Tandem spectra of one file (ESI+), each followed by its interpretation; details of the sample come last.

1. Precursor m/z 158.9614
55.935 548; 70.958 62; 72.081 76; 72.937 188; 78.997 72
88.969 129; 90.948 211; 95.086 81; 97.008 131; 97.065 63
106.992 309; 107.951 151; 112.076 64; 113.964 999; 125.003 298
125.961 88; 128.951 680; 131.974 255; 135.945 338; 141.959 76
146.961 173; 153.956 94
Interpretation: Likely inorganic or metal-containing ion. Retention 102 s.

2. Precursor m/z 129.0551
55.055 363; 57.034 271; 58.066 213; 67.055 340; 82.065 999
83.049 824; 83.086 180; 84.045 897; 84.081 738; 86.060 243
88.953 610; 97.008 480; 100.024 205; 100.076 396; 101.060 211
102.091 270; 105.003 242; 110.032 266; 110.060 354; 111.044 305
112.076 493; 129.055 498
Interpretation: Precursor loses H2O to 111.044, CO to 101.060, CH2O2 to 83.049, C2H2O3 to 55.055. Small ions: 111.044 C6H7O2+, 101.060 C5H9O2+, 84.045 C4H6NO+, 83.049 C5H7O+, 67.055 C5H7+, 57.034 C3H5O+. Retention 104 s.

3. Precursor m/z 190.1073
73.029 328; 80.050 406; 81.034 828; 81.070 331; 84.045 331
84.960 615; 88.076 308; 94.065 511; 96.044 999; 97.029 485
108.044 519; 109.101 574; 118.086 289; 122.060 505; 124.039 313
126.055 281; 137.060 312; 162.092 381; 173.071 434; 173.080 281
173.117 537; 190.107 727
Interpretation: Precursor loses NH3 to 173.080. Small ions: 118.086 C5H12NO2+, 88.076 C4H10NO+, 84.045 C4H6NO+, 81.070 C6H9+, 73.029 C3H5O2+. Retention 104 s.

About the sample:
Sample origin: Homo sapiens
Acquired on: Q Exactive
Material: human milk
Tags: Human milk, Breastmilk
